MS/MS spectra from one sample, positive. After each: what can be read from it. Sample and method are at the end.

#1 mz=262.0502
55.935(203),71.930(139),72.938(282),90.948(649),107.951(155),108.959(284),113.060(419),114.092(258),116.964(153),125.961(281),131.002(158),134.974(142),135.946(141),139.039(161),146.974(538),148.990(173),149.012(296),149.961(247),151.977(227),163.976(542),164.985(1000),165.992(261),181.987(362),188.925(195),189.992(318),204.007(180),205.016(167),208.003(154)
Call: Reads as inorganic or metal-containing ion. Retention time: 216 s.

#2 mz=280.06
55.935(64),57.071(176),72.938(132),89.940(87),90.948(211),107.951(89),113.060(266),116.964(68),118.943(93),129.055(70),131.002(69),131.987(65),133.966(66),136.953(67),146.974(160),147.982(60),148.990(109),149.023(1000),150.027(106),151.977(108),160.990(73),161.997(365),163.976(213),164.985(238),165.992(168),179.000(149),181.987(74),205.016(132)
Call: Low-mass fragments fit 113.060 C6H9O2+, 57.071 C4H9+. No formula scored well. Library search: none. Retention time: 216 s.

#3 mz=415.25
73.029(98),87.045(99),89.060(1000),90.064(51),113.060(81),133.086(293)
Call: Low-mass fragments fit 133.086 C6H13O3+, 113.060 C6H9O2+, 89.060 C4H9O2+, 87.045 C4H7O2+, 73.029 C3H5O2+. Possible markers: 133.086 (polyethylene glycol unit), 89.060 (polyethylene glycol unit). No formula scored well. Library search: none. Retention time: 216 s.

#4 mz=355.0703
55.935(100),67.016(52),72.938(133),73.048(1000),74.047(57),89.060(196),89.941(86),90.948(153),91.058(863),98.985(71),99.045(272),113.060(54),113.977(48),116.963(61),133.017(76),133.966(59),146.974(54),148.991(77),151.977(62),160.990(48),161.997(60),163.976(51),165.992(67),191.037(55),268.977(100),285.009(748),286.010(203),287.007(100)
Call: Reads as siloxane background ion. Retention time: 217 s.

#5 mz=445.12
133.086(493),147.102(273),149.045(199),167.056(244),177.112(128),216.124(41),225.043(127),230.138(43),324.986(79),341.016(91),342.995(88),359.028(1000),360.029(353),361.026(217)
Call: Reads as metal adduct ion. Retention time: 217 s.

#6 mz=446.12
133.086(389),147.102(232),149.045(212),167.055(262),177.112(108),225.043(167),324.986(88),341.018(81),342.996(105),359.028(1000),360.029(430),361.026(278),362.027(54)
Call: Reads as siloxane background ion. Retention time: 217 s.

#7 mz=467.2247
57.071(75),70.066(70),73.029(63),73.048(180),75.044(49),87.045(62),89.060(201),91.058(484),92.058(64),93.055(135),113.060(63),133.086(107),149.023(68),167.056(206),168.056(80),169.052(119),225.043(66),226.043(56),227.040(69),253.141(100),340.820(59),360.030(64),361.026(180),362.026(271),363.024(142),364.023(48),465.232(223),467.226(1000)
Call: Low-mass fragments fit 133.086 C6H13O3+, 113.060 C6H9O2+, 93.055 C3H9O3+, 89.060 C4H9O2+, 87.045 C4H7O2+, 75.044 C3H7O2+, 73.029 C3H5O2+, 70.066 C4H8N+. Possible markers: 133.086 (polyethylene glycol unit), 89.060 (polyethylene glycol unit). No formula scored well. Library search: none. Retention time: 217 s.

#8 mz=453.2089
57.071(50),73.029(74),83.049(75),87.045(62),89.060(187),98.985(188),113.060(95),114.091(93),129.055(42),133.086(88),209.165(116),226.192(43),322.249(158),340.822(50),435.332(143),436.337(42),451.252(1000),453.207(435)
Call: Low-mass fragments fit 133.086 C6H13O3+, 114.091 C6H12NO+, 113.060 C6H9O2+, 89.060 C4H9O2+, 87.045 C4H7O2+, 83.049 C5H7O+, 73.029 C3H5O2+, 57.071 C4H9+. Possible markers: 89.060 (polyethylene glycol unit). No formula scored well. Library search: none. Retention time: 218 s.

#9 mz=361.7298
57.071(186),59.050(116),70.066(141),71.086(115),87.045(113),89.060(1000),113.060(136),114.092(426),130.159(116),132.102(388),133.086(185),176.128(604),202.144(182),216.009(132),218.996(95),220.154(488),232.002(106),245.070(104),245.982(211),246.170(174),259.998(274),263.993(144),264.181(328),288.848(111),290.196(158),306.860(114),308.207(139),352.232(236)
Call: Low-mass fragments fit 133.086 C6H13O3+, 132.102 C6H14NO2+, 130.159 C8H20N+, 114.092 C6H12NO+, 113.060 C6H9O2+, 89.060 C4H9O2+, 87.045 C4H7O2+, 71.086 C5H11+, 70.066 C4H8N+, 59.050 C3H7O+. Possible markers: 133.086 (polyethylene glycol unit), 89.060 (polyethylene glycol unit). No formula scored well. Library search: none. Retention time: 218 s.

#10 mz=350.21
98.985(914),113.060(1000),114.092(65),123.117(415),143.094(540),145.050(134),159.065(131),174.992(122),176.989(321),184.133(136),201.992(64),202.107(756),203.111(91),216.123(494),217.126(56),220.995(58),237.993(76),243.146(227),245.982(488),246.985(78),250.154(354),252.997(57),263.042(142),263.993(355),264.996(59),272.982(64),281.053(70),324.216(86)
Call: Low-mass fragments fit 123.117 C9H15+, 114.092 C6H12NO+, 113.060 C6H9O2+. No formula scored well. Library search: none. Retention time: 218 s.

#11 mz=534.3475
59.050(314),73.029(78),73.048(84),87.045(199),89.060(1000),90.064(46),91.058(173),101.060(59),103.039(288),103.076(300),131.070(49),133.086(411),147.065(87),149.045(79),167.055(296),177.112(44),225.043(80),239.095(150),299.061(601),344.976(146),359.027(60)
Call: Low-mass fragments fit 103.076 C5H11O2+, 103.039 C4H7O3+, 101.060 C5H9O2+, 89.060 C4H9O2+, 87.045 C4H7O2+, 73.029 C3H5O2+, 59.050 C3H7O+. Possible markers: 89.060 (polyethylene glycol unit). No formula scored well. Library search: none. Retention time: 219 s.

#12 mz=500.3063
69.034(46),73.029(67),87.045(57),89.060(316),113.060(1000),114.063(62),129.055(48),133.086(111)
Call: Low-mass fragments fit 133.086 C6H13O3+, 113.060 C6H9O2+, 89.060 C4H9O2+, 87.045 C4H7O2+, 73.029 C3H5O2+. Possible markers: 89.060 (polyethylene glycol unit). No formula scored well. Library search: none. Retention time: 219 s.

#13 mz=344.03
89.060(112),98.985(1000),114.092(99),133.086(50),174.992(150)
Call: Low-mass fragments fit 133.086 C6H13O3+, 114.092 C6H12NO+, 89.060 C4H9O2+. No formula scored well. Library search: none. Retention time: 219 s.

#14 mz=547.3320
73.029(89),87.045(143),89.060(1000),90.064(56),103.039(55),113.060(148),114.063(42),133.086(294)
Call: Low-mass fragments fit 113.060 C6H9O2+, 103.039 C4H7O3+, 89.060 C4H9O2+, 87.045 C4H7O2+, 73.029 C3H5O2+. Possible markers: 89.060 (polyethylene glycol unit). No formula scored well. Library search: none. Retention time: 219 s.

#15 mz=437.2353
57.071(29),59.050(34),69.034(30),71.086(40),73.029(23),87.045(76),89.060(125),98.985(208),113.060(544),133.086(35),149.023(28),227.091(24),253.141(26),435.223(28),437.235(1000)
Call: Low-mass fragments fit 133.086 C6H13O3+, 113.060 C6H9O2+, 89.060 C4H9O2+, 87.045 C4H7O2+, 71.086 C5H11+, 69.034 C4H5O+, 59.050 C3H7O+, 57.071 C4H9+. Possible markers: 89.060 (polyethylene glycol unit). No formula scored well. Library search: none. Retention time: 220 s.

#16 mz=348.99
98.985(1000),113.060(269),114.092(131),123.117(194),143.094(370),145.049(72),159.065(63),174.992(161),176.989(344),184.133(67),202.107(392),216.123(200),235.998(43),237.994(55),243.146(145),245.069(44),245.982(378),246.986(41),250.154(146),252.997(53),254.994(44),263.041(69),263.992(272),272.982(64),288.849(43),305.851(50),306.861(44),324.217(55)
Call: Low-mass fragments fit 123.117 C9H15+, 114.092 C6H12NO+, 113.060 C6H9O2+. No formula scored well. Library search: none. Retention time: 221 s.

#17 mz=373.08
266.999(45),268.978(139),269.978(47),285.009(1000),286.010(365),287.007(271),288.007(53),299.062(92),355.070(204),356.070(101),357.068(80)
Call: Reads as siloxane background ion. Retention time: 221 s.

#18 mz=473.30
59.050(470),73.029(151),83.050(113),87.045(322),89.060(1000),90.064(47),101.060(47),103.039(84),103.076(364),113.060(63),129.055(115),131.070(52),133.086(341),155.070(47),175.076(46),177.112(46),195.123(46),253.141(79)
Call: Low-mass fragments fit 133.086 C6H13O3+, 131.070 C6H11O3+, 113.060 C6H9O2+, 103.076 C5H11O2+, 103.039 C4H7O3+, 89.060 C4H9O2+, 87.045 C4H7O2+, 83.050 C5H7O+, 73.029 C3H5O2+, 59.050 C3H7O+. Possible markers: 133.086 (polyethylene glycol unit), 89.060 (polyethylene glycol unit). No formula scored well. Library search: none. Retention time: 221 s.

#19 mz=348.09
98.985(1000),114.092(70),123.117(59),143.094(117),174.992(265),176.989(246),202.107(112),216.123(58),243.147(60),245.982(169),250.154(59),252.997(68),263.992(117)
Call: Low-mass fragments fit 123.117 C9H15+, 114.092 C6H12NO+. No formula scored well. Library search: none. Retention time: 221 s.

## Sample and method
Organism or sample type: Theonella swinhoei
Instrument: Q Exactive
Preparation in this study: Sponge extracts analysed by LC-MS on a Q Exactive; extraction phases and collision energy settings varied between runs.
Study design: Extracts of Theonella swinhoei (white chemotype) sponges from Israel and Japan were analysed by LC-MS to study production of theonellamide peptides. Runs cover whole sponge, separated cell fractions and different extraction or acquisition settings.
Project: Theonella swinhoei (white chemotype)
